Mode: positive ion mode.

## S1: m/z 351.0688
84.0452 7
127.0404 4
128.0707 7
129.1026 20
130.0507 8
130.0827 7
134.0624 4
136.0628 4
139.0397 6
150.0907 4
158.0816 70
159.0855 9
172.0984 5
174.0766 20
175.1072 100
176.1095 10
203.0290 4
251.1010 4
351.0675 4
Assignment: By mass alone: 174.0766 C7H12NO4+, 158.0816 C7H12NO3+, 139.0397 C7H7O3+, 129.1026 C6H13N2O+, 128.0707 C6H10NO2+. It comes off at 16 s.

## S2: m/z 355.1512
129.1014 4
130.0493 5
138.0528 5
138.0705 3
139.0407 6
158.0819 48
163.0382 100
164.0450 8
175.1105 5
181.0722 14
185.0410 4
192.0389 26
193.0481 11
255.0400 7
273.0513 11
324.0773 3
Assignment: By mass alone: 164.0450 C7H6N3O2+, 158.0819 C7H12NO3+. Candidate ion formulas, none certain: C17H19N6O3+ 0.15. It comes off at 38 s.

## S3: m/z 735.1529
139.0376 17
140.0359 2
151.0384 2
153.0189 100 C7H5O4+
153.0548 2
154.0239 9
163.0395 14 C9H7O3+
164.0427 2
165.0549 2
259.0578 6
261.0710 3
289.0718 6 C15H13O6+
367.0873 2
379.0830 2
383.0790 3
384.0816 2
385.0884 2
403.1093 2
529.1078 2
530.1195 1
547.1252 9 C29H23O11+
548.1231 5
549.1345 2
565.1407 6
566.1389 4
583.1417 2
622.0226 2
644.0042 3
Assignment: Tentative composition C36H31O17+. It comes off at 182 s.

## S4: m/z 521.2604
125.0960 26 C8H13O+
131.0491 10 C9H7O+
139.0392 28 C7H7O3+
147.1180 5
149.0957 35 C10H13O+
149.1311 6
151.1109 9
153.0169 24 C5H3N3O3+•
153.0945 14
163.0417 7
191.1444 23
205.0520 5
209.1524 100 C11H19N3O+•
210.1584 16
250.1059 5
289.0674 8 C10H13N2O8+
290.0757 6
345.0244 7
481.0719 21
Assignment: Tentative composition C25H37N4O8+. A better scan would help confirm this. It comes off at 200 s.
Possible structures for C25H36N4O8 [M+H]+ (probability): CC(C)CC(NC(=O)C1CCCN1C(=O)C(N)Cc1ccc(O)cc1)C(=O)NC(CCC(=O)O)C(=O)O (in silico), p=6%; CCC(C)C(NC(=O)C1CCCN1C(=O)C(N)Cc1ccc(O)cc1)C(=O)NC(CCC(=O)O)C(=O)O (in silico), p=4%; none of these, p=90%

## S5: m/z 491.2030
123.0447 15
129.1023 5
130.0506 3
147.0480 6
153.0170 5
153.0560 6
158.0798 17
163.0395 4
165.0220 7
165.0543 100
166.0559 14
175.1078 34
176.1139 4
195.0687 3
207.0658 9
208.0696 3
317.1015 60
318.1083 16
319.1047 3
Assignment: By mass alone: 129.1023 C6H13N2O+, 123.0447 C7H7O2+. It comes off at 212 s.

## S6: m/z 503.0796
135.0427 7 C6H8NaO2+
139.0385 6 C7H7O3+
145.0291 4 C9H5O2+
153.0183 11 C7H5O4+
163.0400 100 C9H7O3+
164.0418 6
185.0417 7 C6H10NaO5+
319.0404 8
340.0186 14 C15H9NaO8+•
341.0260 27 C15H10NaO8+
379.0271 3
393.0099 9 C16H9O12+
411.0245 7
503.0822 51 C21H20NaO13+ (precursor)
Assignment: Tentatively Myricetin-3-O-galactoside, O=c1c(OC2OC(CO)C(O)C(O)C2O)c(-c2cc(O)c(O)c(O)c2)oc2cc(O)cc(O)c12 or a related isomer (C21H20O13, [M+Na]+). It comes off at 214 s.
Possible structures for C21H20O13 [M+Na]+ (probability): Myricetin-3-O-galactoside, O=c1c(OC2OC(CO)C(O)C(O)C2O)c(-c2cc(O)c(O)c(O)c2)oc2cc(O)cc(O)c12, p=16%; none of these, p=84%

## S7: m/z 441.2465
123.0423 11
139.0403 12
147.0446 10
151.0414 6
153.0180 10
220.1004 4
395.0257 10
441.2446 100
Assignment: Composition C21H38NaO8+; not identified further. A better scan would help confirm this. It comes off at 271 s.

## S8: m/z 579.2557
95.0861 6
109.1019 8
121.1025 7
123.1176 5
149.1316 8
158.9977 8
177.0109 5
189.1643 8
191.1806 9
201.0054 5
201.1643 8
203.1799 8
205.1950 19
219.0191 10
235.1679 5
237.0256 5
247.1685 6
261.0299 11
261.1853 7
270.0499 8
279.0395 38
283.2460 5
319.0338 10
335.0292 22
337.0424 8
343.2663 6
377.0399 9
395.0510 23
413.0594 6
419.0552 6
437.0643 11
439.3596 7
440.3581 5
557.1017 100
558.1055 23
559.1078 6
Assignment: By mass alone: 109.1019 C8H13+, 95.0861 C7H11+. It comes off at 307 s.

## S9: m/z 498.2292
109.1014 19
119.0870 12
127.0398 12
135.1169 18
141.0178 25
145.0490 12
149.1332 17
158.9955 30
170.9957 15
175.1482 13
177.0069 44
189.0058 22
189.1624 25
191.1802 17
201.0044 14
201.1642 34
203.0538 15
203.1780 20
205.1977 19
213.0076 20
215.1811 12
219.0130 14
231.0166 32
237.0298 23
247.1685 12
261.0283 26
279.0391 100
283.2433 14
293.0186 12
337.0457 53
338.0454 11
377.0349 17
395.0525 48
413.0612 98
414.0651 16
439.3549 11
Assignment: By mass alone: 149.1332 C11H17+, 135.1169 C10H15+, 109.1014 C8H13+. It comes off at 317 s.

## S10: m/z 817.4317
109.1046 1
145.0510 1
149.1324 3 C11H17+
161.1387 1
185.0373 2
189.1613 2
191.1788 7 C14H23+
192.1818 2
199.0209 4 C6H8NaO6+
201.1623 2
203.1790 4 C15H23+
205.1959 8 C15H25+
206.1998 2
215.1794 1 C16H23+
217.0316 2 C6H10NaO7+
247.1679 5 C14H24NaO2+
249.1831 2 C14H26NaO2+
261.1842 2 C17H25O2+
335.0323 1
393.3592 3
439.3541 9 C28H48NaO2+
440.3613 6 C28H49NaO2+•
441.3652 2
461.3395 1 C30H46NaO2+
479.3530 1 C32H47O3+
623.3923 17 C36H56NaO7+
624.3941 6
641.4000 18
642.4095 9 C36H59NaO8+•
643.4095 2
655.3832 1 C36H56NaO9+
657.3604 1 C35H54NaO10+
713.3660 2
817.4346 100 C42H66NaO14+ (precursor)
Assignment: Composition C42H66NaO14+; not identified further. Class: Prenol lipids. It comes off at 329 s.

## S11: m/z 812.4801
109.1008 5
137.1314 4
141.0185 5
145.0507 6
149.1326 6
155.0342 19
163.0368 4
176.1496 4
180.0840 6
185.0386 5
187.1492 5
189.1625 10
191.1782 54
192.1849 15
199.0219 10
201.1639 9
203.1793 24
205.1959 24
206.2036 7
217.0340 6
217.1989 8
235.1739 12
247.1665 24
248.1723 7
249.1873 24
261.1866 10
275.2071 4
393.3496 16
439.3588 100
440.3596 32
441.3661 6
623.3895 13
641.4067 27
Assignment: [M+NH4]+ of C42H66O14; probably Wedelin, CC1(C)CCC2(C(=O)OC3OC(CO)C(O)C(O)C3O)CCC3(C)C(=CCC4C5(C)CCC(OC6OC(C(=O)O)C(O)C(O)C6O)C(C)(C)C5CCC43C)C2C1 or a near isomer. It comes off at 329 s.

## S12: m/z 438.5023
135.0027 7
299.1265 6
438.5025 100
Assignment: Tentative composition C30H64N+. A better scan would help confirm this. It comes off at 765 s.

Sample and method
Source given for the study: food metagenome
Acquired on: maXis
This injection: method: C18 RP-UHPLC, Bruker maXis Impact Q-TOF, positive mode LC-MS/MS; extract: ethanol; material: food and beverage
Title: Global Foodomics dataset 3500
MassIVE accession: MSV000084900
